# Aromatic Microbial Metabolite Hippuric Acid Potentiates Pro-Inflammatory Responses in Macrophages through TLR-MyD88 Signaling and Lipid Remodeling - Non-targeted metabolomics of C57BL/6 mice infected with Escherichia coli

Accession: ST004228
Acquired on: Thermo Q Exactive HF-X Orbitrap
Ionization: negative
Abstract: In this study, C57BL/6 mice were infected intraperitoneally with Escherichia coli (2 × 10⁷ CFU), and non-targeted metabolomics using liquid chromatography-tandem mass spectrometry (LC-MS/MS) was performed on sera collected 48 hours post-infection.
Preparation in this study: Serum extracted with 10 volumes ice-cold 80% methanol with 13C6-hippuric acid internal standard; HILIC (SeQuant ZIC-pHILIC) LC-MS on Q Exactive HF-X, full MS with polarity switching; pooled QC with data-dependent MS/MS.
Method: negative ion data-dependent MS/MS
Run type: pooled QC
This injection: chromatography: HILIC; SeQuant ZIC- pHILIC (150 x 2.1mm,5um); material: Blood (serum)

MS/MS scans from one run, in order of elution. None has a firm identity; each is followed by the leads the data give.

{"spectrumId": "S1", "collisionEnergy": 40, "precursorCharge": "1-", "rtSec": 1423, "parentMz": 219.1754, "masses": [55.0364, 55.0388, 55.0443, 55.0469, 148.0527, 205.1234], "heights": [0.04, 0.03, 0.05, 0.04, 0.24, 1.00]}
Best ion formula, uncertain: C15H23O-. Much of the strong signal is not assigned to this ion.

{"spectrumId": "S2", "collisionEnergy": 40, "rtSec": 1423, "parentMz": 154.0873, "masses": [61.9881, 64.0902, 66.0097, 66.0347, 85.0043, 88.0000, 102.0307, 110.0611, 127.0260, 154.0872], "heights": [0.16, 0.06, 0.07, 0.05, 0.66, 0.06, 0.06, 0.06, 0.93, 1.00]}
No confident match or formula.

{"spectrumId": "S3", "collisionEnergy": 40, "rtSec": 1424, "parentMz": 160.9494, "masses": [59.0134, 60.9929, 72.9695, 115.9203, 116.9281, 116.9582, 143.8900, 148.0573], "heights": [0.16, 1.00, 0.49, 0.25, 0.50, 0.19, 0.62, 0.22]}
Reads as inorganic or metal-containing ion. Confidence 0.80. The spectrum may be mixed.

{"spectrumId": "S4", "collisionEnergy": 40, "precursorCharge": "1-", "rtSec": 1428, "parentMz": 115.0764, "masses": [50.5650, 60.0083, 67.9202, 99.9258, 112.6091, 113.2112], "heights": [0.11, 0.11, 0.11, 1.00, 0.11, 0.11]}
Best ion formula, uncertain: C6H11O2-. Much of the strong signal is not assigned to this ion.

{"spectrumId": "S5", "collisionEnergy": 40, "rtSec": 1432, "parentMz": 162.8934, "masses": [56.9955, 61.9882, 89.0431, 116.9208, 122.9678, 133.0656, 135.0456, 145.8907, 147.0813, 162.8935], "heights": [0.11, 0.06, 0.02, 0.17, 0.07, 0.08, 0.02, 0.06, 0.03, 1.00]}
Unknown. The spectrum may be mixed.

{"spectrumId": "S6", "collisionEnergy": 40, "precursorCharge": "1-", "rtSec": 1432, "parentMz": 297.1530, "masses": [70.0169, 93.8681, 149.0099, 183.0118, 184.0186, 264.9849, 279.9066, 297.1535], "heights": [0.05, 0.05, 0.08, 0.35, 0.06, 0.05, 0.04, 1.00], "assignment": ["", "", "", "C8H7O3S- (C8H18 lost)", "", "", "", "C16H25O3S- precursor"]}
C16H25O3S-; most likely C16H26O3S as [M-H]-. No structure assigned. This spectrum alone may not be enough to confirm it. Confidence 0.70. The spectrum may be mixed.
Ranked candidates for C16H26O3S [M-H]-: 0.06 4-decan-3-ylbenzenesulfonic acid, CCCCCCCC(CC)c1ccc(S(=O)(=O)O)cc1; 0.05 4-decan-2-ylbenzenesulfonic acid, CCCCCCCCC(C)c1ccc(S(=O)(=O)O)cc1; 0.89 other

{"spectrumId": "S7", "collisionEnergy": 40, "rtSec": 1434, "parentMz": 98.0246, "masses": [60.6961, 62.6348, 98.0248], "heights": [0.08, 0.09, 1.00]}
Best ion formula, uncertain: C4H4NO2-. Possibly formed in the source.

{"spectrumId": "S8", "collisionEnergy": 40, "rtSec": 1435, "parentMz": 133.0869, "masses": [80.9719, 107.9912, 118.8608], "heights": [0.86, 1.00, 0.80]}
Best ion formula, uncertain: C6H13O3-. Much of the strong signal is not assigned to this ion.

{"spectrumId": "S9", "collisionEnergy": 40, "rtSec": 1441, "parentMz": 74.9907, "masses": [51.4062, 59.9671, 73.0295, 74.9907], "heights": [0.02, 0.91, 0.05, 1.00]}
C2H3OS-; most likely C2H4OS as [M-H]-. No structure assigned. Confidence 0.88. The spectrum may be mixed.
Ranked candidates for C2H4OS [M-H]-: 0.49 Thioacetic acid, CC(=O)S; 0.51 other

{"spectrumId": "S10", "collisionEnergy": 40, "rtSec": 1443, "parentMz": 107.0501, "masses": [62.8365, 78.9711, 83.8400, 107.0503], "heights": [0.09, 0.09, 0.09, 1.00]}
Best ion formula, uncertain: C7H7O-. Possibly formed in the source.

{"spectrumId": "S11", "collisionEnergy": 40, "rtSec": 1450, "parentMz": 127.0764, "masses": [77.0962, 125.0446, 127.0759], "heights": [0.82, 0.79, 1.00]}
Best ion formula, uncertain: C7H11O2-. This scan alone may not settle the call.

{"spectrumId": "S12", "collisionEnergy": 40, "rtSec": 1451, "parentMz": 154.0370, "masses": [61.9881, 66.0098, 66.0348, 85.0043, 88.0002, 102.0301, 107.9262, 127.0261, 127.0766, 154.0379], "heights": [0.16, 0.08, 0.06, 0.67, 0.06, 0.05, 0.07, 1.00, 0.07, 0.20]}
Neutral losses: HCN to 127.0261. The spectrum may be mixed.

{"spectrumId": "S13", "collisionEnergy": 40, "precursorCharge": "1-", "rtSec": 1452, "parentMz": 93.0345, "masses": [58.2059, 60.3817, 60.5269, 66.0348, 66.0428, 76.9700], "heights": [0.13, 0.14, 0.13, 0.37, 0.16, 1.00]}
Best ion formula, uncertain: C6H5O-. Possibly formed in the source. Much of the strong signal is not assigned to this ion.

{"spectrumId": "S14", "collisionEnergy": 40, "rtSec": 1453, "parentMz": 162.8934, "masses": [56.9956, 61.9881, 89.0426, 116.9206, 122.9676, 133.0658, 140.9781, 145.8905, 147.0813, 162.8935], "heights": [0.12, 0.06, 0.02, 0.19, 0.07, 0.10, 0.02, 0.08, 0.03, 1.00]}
Not annotated. The spectrum may be mixed.

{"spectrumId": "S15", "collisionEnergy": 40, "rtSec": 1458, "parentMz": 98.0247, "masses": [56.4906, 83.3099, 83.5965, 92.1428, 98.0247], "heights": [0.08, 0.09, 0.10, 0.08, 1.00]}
Best ion formula, uncertain: C4H4NO2-. Possibly formed in the source.
